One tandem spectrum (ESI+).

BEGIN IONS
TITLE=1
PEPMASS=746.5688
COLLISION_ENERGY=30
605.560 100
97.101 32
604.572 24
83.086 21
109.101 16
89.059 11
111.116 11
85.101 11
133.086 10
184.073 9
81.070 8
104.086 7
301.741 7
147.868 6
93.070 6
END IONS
Ion formula probably C41H81NO8P+. RT 16.3 min.

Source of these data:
Acquired on: Thermo Orbitrap ID-X Tribrid
Run type: pooled QC
Method: positive mode lipidomics, C18
Sample metadata: chromatography: Reversed phase; Thermo Accucore Vanquish C18+ UHPLC (100 x 2.1mm, 1.5um); material: Worms
Data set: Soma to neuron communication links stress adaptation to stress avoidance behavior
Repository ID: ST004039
